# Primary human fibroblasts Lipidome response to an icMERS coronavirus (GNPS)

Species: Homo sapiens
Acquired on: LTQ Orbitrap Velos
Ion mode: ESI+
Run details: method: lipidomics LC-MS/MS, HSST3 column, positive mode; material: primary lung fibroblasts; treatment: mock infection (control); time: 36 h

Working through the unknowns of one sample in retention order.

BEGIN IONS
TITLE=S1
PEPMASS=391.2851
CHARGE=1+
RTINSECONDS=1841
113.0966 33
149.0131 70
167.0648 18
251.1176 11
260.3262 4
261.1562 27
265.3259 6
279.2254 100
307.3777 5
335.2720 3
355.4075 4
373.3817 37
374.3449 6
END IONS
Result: Tentative composition C24H39O4+. Some main peaks are unassigned, so the spectrum may be mixed.

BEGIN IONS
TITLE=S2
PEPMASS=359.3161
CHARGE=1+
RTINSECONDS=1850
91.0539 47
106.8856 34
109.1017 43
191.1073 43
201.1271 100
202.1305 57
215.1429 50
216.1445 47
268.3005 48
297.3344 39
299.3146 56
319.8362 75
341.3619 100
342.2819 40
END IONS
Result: Ion formula C21H43O4+; adduct and structure open. This scan alone may not settle the call.

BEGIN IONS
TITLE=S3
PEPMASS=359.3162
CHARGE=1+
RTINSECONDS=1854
95.0853 90 C7H11+
106.8937 27
109.1016 61 C8H13+
111.1174 35 C8H15+
123.1166 40 C9H15+
168.8405 30
201.1279 63
215.1433 51
234.9125 23
260.9037 23
310.0594 28
341.3037 100 C21H41O3+
END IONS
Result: Probably MG 18:0, C21H42O4, as [M+H]+. Estimated probability 0.77.

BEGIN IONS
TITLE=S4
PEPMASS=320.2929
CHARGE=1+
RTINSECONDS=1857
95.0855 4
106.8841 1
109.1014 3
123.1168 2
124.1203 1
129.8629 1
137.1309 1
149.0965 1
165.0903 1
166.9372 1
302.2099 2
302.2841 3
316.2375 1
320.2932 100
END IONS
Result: Tentative composition C21H38NO+. This scan alone may not settle the call.

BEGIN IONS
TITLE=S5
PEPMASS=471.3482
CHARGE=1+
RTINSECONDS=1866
95.0855 50 C7H11+
107.0855 46 C8H11+
109.1011 76 C8H13+
121.1011 50 C9H13+
123.1168 68 C9H15+
135.0803 52 C9H11O+
153.0908 46 C9H13O2+
163.1480 83 C12H19+
165.1635 43 C12H21+
205.1583 83 C14H21O+
214.1797 100
233.1530 72 C15H21O2+
247.1688 51 C16H23O2+
296.3309 94
END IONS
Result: Ion formula C30H47O4+; adduct and structure open. Estimated probability 0.98.

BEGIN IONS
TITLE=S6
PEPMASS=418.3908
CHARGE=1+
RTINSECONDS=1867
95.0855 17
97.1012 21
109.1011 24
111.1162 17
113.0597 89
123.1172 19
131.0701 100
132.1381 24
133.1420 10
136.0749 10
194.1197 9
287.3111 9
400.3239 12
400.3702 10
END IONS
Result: Low-mass fragments fit 132.1381 C7H18NO+, 123.1172 C9H15+, 111.1162 C8H15+, 109.1011 C8H13+, 97.1012 C7H13+, 95.0855 C7H11+. Candidate ion formulas, none certain: C24H52NO4+ (score 0.32, explains 77%).

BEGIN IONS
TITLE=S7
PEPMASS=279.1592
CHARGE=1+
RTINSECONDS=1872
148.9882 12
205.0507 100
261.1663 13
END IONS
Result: Ion formula C16H23O4+; adduct and structure open. This scan alone may not settle the call. Some main peaks are unassigned, so the spectrum may be mixed.

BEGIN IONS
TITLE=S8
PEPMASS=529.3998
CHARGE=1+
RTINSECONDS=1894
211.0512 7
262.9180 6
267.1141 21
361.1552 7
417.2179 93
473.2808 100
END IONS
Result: Ion formula C32H53N2O4+; adduct and structure open. This ion alone may not settle the call. Some main peaks are unassigned, so the spectrum may be mixed.

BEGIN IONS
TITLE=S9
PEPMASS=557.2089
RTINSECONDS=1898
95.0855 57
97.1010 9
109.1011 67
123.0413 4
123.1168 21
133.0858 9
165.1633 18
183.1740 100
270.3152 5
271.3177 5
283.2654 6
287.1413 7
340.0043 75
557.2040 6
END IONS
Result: Low-mass fragments fit 165.1633 C12H21+, 123.1168 C9H15+, 109.1011 C8H13+, 97.1010 C7H13+, 95.0855 C7H11+.

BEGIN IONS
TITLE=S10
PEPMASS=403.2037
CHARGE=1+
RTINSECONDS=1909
197.0359 9 C9H10O3P+
291.0777 38 C15H16O4P+
347.1404 100 C19H24O4P+
403.2030 88 precursor
END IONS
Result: Tentative composition C23H32O4P+. Estimated probability 0.60.
Candidates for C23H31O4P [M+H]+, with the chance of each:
- Cc1cc2c(c(C(C)(C)C)c1)OP(=O)(O)Oc1c(cc(C)cc1C(C)(C)C)C2: 0.16
- other: 0.84

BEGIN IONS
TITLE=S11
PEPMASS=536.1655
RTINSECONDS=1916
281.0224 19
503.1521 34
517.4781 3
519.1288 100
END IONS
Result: Reads as siloxane background ion. This scan alone may not settle the call. Estimated probability 0.93.

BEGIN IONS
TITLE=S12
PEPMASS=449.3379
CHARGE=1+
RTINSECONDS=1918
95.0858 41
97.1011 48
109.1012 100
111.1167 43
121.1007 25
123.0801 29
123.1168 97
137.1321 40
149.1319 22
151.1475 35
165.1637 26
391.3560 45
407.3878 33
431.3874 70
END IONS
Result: Low-mass fragments fit 165.1637 C12H21+, 151.1475 C11H19+, 149.1319 C11H17+, 137.1321 C10H17+, 123.1168 C9H15+, 121.1007 C9H13+, 111.1167 C8H15+, 109.1012 C8H13+, 97.1011 C7H13+, 95.0858 C7H11+.

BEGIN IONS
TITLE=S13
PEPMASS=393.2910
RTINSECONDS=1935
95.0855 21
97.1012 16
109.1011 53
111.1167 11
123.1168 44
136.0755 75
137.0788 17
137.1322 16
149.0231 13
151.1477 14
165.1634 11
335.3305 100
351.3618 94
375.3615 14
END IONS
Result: Low-mass fragments fit 165.1634 C12H21+, 151.1477 C11H19+, 137.1322 C10H17+, 123.1168 C9H15+, 111.1167 C8H15+, 109.1011 C8H13+, 97.1012 C7H13+, 95.0855 C7H11+.

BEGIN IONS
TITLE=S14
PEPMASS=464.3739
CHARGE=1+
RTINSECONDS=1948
95.0851 57 C7H11+
97.1010 36 C7H13+
109.1010 88 C8H13+
111.1169 39 C8H15+
113.0591 39 C6H9O2+
121.1008 38 C9H13+
123.1166 81 C9H15+
137.0972 31
138.1275 32 C9H16N+
151.1464 41
171.1377 95 C10H19O2+
360.3629 54 C25H46N+
446.3943 36
464.3737 100 precursor
END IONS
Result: Tentative composition C28H50NO4+. This scan alone may not settle the call. Estimated probability 0.87.

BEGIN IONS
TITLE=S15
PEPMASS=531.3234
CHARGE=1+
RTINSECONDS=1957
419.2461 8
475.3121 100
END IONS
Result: Tentative composition C34H39N6+. This scan alone may not settle the call.
